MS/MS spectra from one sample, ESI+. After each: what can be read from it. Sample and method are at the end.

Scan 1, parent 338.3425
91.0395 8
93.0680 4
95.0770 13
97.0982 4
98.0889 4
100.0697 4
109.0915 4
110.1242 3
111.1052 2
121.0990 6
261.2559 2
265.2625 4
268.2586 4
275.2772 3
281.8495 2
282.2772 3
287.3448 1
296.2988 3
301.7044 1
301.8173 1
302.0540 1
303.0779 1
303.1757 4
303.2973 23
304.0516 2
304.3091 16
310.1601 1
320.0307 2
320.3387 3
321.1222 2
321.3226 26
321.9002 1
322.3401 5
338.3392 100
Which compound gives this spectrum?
Tentative composition C22H44NO+. A better scan would help confirm this. Retention 34.3 min.

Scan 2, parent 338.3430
97.0686 6
100.0611 3
107.0826 2
111.0922 2
114.0875 5
123.1184 2 C9H15+
127.1012 2
254.2437 4
261.2407 3
265.2397 3
268.2562 6
269.2429 2
279.2767 1
280.3033 7 C19H38N+ (loss of C3H6O)
282.3358 5
283.3161 3
296.3091 4
299.9290 1
302.8850 1
303.3036 38 C22H39+ (loss of H2O + NH3)
303.7790 2
304.3005 11 C21H38N+ (loss of CH6O)
306.8106 1
306.9788 1
319.9590 1
320.3138 1
321.3134 39 C22H41O+ (loss of NH3)
321.7438 3
322.0292 1
322.3102 7 C21H40NO+ (loss of CH4)
323.3345 3
336.3037 2
338.3390 100 C22H44NO+ precursor
What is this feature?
Tentative composition C22H44NO+. (p = 0.87). Retention 34.3 min.

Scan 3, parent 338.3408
85.0993 2
91.0505 2
95.0792 5
97.0951 3
107.0875 5 C8H11+
109.1042 4
110.1412 2
111.1069 5
112.0988 2
113.0905 2
114.0830 4
121.0979 2
123.1097 4
125.0914 1
128.1029 3
169.1590 2 C11H21O+ (loss of C11H23N)
265.2500 2 C18H33O+ (loss of C4H11N)
268.2719 1
269.2612 1
279.2638 3
282.2828 8 C18H36NO+ (loss of C4H8)
283.2761 2
296.3206 2
300.0762 2
303.3008 29
304.0779 1
304.3010 16 C21H38N+ (loss of CH6O)
304.9083 1
305.6931 2
320.3378 2
320.9874 1
321.3146 31 C22H41O+ (loss of NH3)
322.3095 17 C21H40NO+ (loss of CH4)
336.1629 2
336.2632 1
338.3403 100 C22H44NO+ precursor
What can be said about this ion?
C22H44NO+; most likely C22H43NO as [M+H]+. No structure assigned. A better scan would help confirm this. (p = 0.74). Retention 34.3 min.

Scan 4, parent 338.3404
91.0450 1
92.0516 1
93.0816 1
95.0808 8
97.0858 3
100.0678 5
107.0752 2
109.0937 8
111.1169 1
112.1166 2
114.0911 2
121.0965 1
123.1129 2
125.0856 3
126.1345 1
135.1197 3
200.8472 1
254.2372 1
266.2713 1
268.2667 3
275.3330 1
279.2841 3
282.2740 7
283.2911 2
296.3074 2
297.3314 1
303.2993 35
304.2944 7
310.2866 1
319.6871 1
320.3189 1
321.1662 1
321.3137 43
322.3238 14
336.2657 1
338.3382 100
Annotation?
Tentative composition C22H44NO+. Retention 34.4 min.

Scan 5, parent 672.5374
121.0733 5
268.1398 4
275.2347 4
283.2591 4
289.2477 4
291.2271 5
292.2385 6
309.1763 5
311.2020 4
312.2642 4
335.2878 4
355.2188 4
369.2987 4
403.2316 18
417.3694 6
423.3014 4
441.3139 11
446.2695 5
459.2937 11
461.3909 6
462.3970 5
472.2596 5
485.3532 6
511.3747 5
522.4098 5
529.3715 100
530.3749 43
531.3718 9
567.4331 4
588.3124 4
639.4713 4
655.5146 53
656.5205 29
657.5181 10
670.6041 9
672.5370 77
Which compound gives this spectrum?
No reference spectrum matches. Formula candidates: C45H70NO3+ 0.60. Top candidate: [M+NH4]+ of C45H66O3. Under C45H70NO3+: main product ions: 655.5146 C45H67O3+, 529.3715 C36H49O3+, 462.3970 C29H52NO3+, 459.2937 C31H39O3+, 446.2695 C29H36NO3+, 441.3139 C32H41O+, 417.3694 C28H49O2+, 403.2316 C27H31O3+, 275.2347 C19H31O+. Neutral losses: NH3 to 655.5146. Retention 34.5 min.

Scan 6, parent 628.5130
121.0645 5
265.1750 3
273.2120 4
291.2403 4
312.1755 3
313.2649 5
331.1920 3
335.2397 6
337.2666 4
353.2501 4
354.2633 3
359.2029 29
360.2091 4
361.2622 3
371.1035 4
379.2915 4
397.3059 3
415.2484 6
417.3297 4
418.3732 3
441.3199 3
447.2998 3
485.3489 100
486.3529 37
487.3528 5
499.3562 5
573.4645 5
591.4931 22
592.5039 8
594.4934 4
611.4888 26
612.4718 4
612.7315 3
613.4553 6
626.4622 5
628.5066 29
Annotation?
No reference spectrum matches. Formula candidates: C36H70NO7+ 0.31. Neutral losses: NH3 to 611.4888. Retention 34.6 min.

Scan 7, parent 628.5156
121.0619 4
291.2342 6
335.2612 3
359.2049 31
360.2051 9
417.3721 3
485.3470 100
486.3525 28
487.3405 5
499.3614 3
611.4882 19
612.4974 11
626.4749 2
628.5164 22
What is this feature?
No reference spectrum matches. Formula candidates: C36H70NO7+ 0.62. Top candidate: [M+NH4]+ of C36H66O7. Under C36H70NO7+: peaks explained: 611.4882 C36H67O7+, 485.3470 C27H49O7+, 360.2051 C17H30NO7+, 359.2049 C18H31O7+, 291.2342 C19H31O2+. Neutral losses: NH3 to 611.4882. Retention 35.0 min.

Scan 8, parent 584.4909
103.0473 2
121.0634 8 C8H9O+
133.0879 2
291.2317 3
292.2322 4
311.1947 4
315.1810 89 C16H27O6+
316.1781 15 C15H26NO6+
317.1856 4
371.2232 3
403.3622 3
441.3190 100 C25H45O6+ (loss of C9H21N)
442.3205 34
443.3402 5 C25H47O6+ (loss of C9H19N)
455.3307 5
523.4784 5 C33H63O4+ (loss of CH3NO2)
524.5056 2
567.4634 8 C34H63O6+ (loss of NH3)
568.4536 3
582.5487 3
584.4915 24 C34H66NO6+ precursor
Identity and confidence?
Tentative composition C34H66NO6+. (p = 0.68). Retention 35.0 min.

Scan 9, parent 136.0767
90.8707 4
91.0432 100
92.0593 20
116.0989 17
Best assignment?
Tentative composition C8H10NO+. (p = 0.71). Retention 40.5 min.

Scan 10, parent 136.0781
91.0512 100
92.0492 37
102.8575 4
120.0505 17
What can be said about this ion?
The ion is C8H10NO+. Much of the strong signal is not assigned to this ion. Retention 40.6 min.

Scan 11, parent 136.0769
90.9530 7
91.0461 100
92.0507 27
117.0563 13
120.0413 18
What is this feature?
Tentative composition C8H10NO+. A better scan would help confirm this. Much of the strong signal is not assigned to this ion. Retention 41.1 min.

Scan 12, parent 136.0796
91.0464 100
118.0690 11 C5H12NS+ (loss of H2O)
120.0447 17
124.0877 3
Annotation?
Tentative composition C5H14NOS+. (p = 0.52). Retention 41.2 min.

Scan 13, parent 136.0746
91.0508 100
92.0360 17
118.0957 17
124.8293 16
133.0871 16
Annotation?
Tentative composition C8H10NO+. A better scan would help confirm this. Much of the strong signal is not assigned to this ion. Retention 42.1 min.

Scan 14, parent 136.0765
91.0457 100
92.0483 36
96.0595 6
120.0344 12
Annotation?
The ion is C8H10NO+. A better scan would help confirm this. Much of the strong signal is not assigned to this ion. Retention 42.3 min.

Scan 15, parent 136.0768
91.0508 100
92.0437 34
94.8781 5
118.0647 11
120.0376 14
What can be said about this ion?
Tentative composition C8H10NO+. Much of the strong signal is not assigned to this ion. Retention 42.6 min.

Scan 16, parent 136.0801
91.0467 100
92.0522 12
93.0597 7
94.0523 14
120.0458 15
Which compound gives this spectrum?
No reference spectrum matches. Formula candidates: C5H14NOS+ 0.18. Retention 43.1 min.

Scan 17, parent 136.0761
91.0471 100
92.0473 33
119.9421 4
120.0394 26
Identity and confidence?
The ion is C8H10NO+. Much of the strong signal is not assigned to this ion. Retention 44.2 min.

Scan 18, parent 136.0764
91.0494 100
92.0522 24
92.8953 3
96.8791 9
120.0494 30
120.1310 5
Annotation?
Tentative composition C8H10NO+. A better scan would help confirm this. Much of the strong signal is not assigned to this ion. Retention 44.7 min.

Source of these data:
Listed for the study as a whole: Salinispora, Pseudomonas stutzeri, Pseudomonas plecoglossicida, Bacillus velezensis
MS platform: micrOTOF-Q II
Study design: Marine bacterial isolates were grown in A1 liquid medium and extracted with ethyl acetate for molecular networking. The runs cover different isolates plus a medium control.
Preparation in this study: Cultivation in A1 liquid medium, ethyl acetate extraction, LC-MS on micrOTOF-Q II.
Sample: medium: A1 liquid medium; material: culture extract; extract: ethyl acetate
Study: Dataset Creation from GNPS Molcular Networking - LOTE03
Keywords: Marine, Bacteria
